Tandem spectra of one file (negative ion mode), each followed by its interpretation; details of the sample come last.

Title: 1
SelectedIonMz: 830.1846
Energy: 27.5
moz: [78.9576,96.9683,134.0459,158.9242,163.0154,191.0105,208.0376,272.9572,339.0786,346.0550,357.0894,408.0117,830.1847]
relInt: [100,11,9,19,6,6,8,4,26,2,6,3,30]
Best ion formula, uncertain: C27H42N7O17P2S-.

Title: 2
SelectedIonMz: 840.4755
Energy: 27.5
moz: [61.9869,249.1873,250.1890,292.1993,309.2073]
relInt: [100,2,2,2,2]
Best ion formula, uncertain: C43H70NO15-.

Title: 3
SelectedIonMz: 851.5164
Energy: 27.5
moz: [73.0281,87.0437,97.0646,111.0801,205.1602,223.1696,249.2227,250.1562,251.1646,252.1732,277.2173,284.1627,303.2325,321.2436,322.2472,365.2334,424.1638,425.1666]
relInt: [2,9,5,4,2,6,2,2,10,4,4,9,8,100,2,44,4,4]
Best ion formula, uncertain: C46H75O14-. (p = 0.83).
Assigned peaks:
  425.1666: C17H29O12-
  365.2334: C21H33O5-
  321.2436: C20H33O3-
Ranked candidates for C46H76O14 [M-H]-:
  CCC=C(CC1(C)COC2(CCC(C)(C3CC(OC4CCC(O)C(C)O4)C(C)C4(OC(C5OC(O)(CO)C(C)CC5C)CC4C)O3)O2)CC1O)C(=O)C(C)CC(C)C(=O)O: 0.31
  CC(=CC(C)C1OC2(CCC(C)(C3CC(OC4CCC(O)C(C)O4)C(C)C4(OC(C5OC(O)(CO)C(C)CC5C)CC4C)O3)O2)CC(O)C1C)C(=O)C(C)CC(C)C(=O)O: 0.14
  COC1CCC(OC2CC(C3(C)CCC4(CC(O)C(C)C(C(C)C=CC(=O)C(C)CC(C)C(=O)O)O4)O3)OC3(OC(C4OC(O)(CO)C(C)CC4C)CC3C)C2C)OC1C: 0.06
  none of these: 0.49

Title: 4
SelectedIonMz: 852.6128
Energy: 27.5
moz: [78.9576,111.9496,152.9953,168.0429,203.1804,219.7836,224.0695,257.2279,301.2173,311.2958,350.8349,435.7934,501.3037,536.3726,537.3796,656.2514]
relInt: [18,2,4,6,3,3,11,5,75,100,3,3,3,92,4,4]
Probably PC 40:4;O, C48H88NO9P, as [M-H]-. (p = 0.79).
Assigned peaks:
  536.3726: C27H55NO7P-
  311.2958: C20H39O2-
  301.2173: C20H29O2-
  257.2279: C19H29-
  224.0695: C7H15NO5P-
  168.0429: C4H11NO4P-

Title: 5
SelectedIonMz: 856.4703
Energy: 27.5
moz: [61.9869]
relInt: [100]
Best ion formula, uncertain: C43H70NO16-.

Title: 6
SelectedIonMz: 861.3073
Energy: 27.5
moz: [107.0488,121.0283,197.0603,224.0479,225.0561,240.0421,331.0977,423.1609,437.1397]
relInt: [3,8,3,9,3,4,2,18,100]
Best ion formula, uncertain: C56H45O9-. (p = 0.58).
Assigned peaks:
  437.1397: C28H21O5-
  423.1609: C28H23O4-

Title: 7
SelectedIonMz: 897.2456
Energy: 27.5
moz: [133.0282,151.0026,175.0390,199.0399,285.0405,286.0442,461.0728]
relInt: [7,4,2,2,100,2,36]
Best ion formula, uncertain: C43H45O21-. (p = 0.51).
Assigned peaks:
  461.0728: C21H17O12-
  285.0405: C15H9O6-

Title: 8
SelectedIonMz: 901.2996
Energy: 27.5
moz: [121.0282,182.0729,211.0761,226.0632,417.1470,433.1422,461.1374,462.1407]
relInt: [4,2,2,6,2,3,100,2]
Best ion formula, uncertain: C54H41N6O8-. (p = 0.60).
Assigned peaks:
  226.0632: C12H8N3O2-

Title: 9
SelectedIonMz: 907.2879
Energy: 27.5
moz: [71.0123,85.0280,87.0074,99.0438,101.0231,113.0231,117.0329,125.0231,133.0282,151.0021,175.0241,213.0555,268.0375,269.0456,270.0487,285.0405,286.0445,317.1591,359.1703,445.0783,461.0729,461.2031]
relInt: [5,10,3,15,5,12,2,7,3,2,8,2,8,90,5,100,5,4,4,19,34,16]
Best ion formula, uncertain: C42H51O22-. (p = 0.86).
Assigned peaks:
  461.2031: C21H33O11-
  461.0729: C21H17O12-
  445.0783: C21H17O11-
  285.0405: C15H9O6-
  269.0456: C15H9O5-

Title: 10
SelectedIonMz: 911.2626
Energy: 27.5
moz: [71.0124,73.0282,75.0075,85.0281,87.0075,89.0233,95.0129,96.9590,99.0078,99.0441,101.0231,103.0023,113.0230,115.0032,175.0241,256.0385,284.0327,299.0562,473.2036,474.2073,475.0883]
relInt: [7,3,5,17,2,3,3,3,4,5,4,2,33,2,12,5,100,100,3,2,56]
Best ion formula, uncertain: C44H47O21-. (p = 0.57).
Assigned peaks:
  475.0883: C22H19O12-
  299.0562: C16H11O6-
  284.0327: C15H8O6-•

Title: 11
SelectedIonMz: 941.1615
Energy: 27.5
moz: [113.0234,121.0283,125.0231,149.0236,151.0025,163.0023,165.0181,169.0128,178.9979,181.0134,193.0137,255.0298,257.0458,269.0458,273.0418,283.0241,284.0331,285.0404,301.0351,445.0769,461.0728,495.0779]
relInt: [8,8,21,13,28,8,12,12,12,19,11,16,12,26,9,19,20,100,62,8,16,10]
Best ion formula, uncertain: C42H37O25-.

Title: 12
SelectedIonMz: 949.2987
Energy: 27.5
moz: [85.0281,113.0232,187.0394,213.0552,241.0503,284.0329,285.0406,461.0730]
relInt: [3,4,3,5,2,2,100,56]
Best ion formula, uncertain: C44H53O23-. (p = 0.79).
Assigned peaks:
  461.0730: C21H17O12-
  285.0406: C15H9O6-

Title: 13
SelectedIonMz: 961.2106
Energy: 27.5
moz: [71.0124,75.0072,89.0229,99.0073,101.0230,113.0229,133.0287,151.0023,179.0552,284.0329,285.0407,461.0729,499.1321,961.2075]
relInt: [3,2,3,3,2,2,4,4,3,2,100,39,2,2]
C39H45O28-; most likely C39H46O28 as [M-H]-. No structure assigned. Likely class: Flavonoids. (p = 0.82).
Assigned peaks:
  961.2075: C39H45O28- (precursor)
  461.0729: C21H17O12-
  285.0407: C15H9O6-

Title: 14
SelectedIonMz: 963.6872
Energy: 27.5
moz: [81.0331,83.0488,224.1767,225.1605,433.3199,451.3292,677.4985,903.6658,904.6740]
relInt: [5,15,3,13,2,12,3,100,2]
Tentatively O=C1CCCCC(=O)NCCCCCCNC(=O)CCCCC(=O)NCCCCCCNC(=O)CCCCC(=O)NCCCCCCNC(=O)CCCCC(=O)NCCCCCCN1 (C48H88N8O8, [M+CH3COO]-). (p = 0.68).
Assigned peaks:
  903.6658: C48H87N8O8-
Ranked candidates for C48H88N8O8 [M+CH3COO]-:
  O=C1CCCCC(=O)NCCCCCCNC(=O)CCCCC(=O)NCCCCCCNC(=O)CCCCC(=O)NCCCCCCNC(=O)CCCCC(=O)NCCCCCCN1: 0.68
  none of these: 0.32

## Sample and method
Species named by the depositors: Marchantia polymorpha
Mass spectrometer: Q Exactive
Dataset: Reference metabolome of Marchantia polymorpha, several tissues, redundant spectra removed
